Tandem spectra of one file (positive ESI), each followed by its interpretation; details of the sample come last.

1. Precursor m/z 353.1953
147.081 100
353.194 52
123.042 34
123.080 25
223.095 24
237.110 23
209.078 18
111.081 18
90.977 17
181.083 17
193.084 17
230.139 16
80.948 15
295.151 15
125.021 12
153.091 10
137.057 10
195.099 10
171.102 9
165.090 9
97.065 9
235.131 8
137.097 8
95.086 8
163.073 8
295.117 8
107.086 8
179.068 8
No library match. No confident formula. Small ions: 171.102 C9H15O3+, 137.097 C9H13O+, 123.080 C8H11O+, 111.081 C7H11O+, 107.086 C8H11+, 97.065 C6H9O+, 95.086 C7H11+. RT = 9.5 min

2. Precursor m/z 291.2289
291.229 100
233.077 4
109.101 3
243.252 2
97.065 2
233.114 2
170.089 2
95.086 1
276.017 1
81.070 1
Tentative composition C17H32NaO2+. Another ion of the same compound would help confirm this. RT = 9.6 min

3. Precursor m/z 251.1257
251.125 100 C12H20NaO4+ (precursor)
193.083 78 C9H14NaO3+ loss of C3H6O
123.041 3
123.080 3
137.096 2
C12H20NaO4+; most likely C12H20O4 as [M+Na]+. No structure assigned. RT = 9.5 min

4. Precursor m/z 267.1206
267.120 100 C12H20NaO5+ (precursor)
209.079 24 C9H14NaO4+ loss of C3H6O
109.101 19 C8H13+
193.084 12 C9H14NaO3+ loss of C3H6O2
123.081 10 C8H11O+
98.984 9
179.104 9 C9H16NaO2+ loss of C3H4O3
123.042 9 C5H8NaO2+
179.068 9 C8H12NaO3+ loss of C4H8O2
107.086 8 C8H11+
95.086 8 C7H11+
121.101 7 C9H13+
169.086 7 C9H13O3+ loss of C3H7NaO2
85.065 6 C5H9O+
209.117 5 C12H17O3+ loss of H3NaO2
169.047 5 C6H10NaO4+ loss of C6H10O
135.116 5 C10H15+
123.117 5 C9H15+
109.065 5 C7H9O+
83.086 5 C6H11+
137.133 4 C10H17+
113.060 4 C6H9O2+
81.070 4 C6H9+
137.057 3 C6H10NaO2+
119.085 3 C9H11+
191.179 3
97.065 3 C6H9O+
161.133 3
C12H20NaO5+; most likely C12H20O5 as [M+Na]+. No structure assigned. RT = 9.4 min

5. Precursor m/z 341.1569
341.158 100 C15H26NaO7+ (precursor)
123.042 64 C5H8NaO2+
137.057 44 C6H10NaO2+
209.078 31 C9H14NaO4+
193.083 27 C9H14NaO3+
237.111 22
211.095 21
183.063 14 C7H12NaO4+
179.068 13 C8H12NaO3+
121.062 13 C6H10NaO+
197.078 13 C8H14NaO4+
97.065 11 C6H9O+
123.080 9 C8H11O+
109.101 9 C8H13+
181.083 8 C8H14NaO3+
235.132 8
165.051 7
113.060 7 C6H9O2+
137.096 7 C9H13O+
95.086 7 C7H11+
305.247 6
123.117 6 C9H15+
253.103 6
267.120 6 C12H20NaO5+ loss of C3H6O2
253.142 6 C12H22NaO4+ loss of C3H4O3
125.021 5 C4H6NaO3+
147.116 5 C11H15+
139.075 5 C8H11O2+
C15H26NaO7+; most likely C15H26O7 as [M+Na]+. No structure assigned. RT = 9.5 min

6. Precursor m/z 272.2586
272.259 100 C16H34NO2+ (precursor)
255.232 100 C16H31O2+ loss of NH3
254.248 34 C16H32NO+ loss of H2O
111.044 28
95.086 26 C7H11+
167.107 21
85.102 19 C6H13+
109.102 19 C8H13+
237.185 15
81.070 13 C6H9+
255.123 12
123.117 12 C9H15+
237.112 11
230.247 11 C14H32NO+ loss of C2H2O
209.117 10
121.101 10 C9H13+
191.179 9 C14H23+ loss of C2H11NO2
113.060 9 C6H9O2+
109.065 8 C7H9O+
219.102 8
195.138 7
211.206 7 C14H27O+ loss of C2H7NO
191.107 6
237.148 6
219.174 6
83.086 6 C6H11+
255.159 6
113.096 5 C7H13O+
[M+H]+ of C16H33NO2; probably Myristoyl Ethanolamide, CCCCCCCCCCCCCC(=O)NCCO or a near isomer. RT = 9.4 min.
Candidates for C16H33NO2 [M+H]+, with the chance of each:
  Myristoyl Ethanolamide, CCCCCCCCCCCCCC(=O)NCCO 0.20
  N-(4-hydroxybutyl)dodecanamide, CCCCCCCCCCCC(=O)NCCCCO 0.04
  N-(3-hydroxypropyl)tridecanamide, CCCCCCCCCCCCC(=O)NCCCO 0.03
  other 0.73

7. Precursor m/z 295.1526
90.977 100
295.152 83 C14H24NaO5+ (precursor)
237.110 77 C11H18NaO4+ loss of C3H6O
158.964 47
195.099 30 C9H16NaO3+
123.042 28 C5H8NaO2+
179.068 27 C8H12NaO3+
226.952 10
181.084 7 C8H14NaO3+
123.080 7 C8H11O+
221.115 6 C11H18NaO3+ loss of C3H6O2
137.057 6 C6H10NaO2+
235.130 5 C12H20NaO3+ loss of C2H4O2
222.121 4
109.101 4
99.044 3
177.089 3
207.099 3
209.078 3
137.096 3
95.085 3
97.065 3
223.094 3
149.132 2
121.101 2
204.110 2
159.117 2
179.104 2
Tentative composition C14H24NaO5+. RT = 9.3 min

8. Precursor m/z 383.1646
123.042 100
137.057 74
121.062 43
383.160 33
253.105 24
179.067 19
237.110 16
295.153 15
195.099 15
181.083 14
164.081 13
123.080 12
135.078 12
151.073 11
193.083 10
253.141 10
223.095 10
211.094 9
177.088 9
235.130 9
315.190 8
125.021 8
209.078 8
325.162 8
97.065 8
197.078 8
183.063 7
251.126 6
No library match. No confident formula. Small ions: 123.080 C8H11O+, 97.065 C6H9O+. RT = 9.3 min

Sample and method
Sample origin: Escherichia coli
Instrument: Q Exactive
Preparation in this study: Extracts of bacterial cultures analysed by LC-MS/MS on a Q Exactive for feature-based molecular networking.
Strain: Nissle
Title: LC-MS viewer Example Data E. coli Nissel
Keywords: LC-MS viewer, Feature-based Molecular Networking, Metabolomics, Test Data, KO Mutant, E. coli Nissel
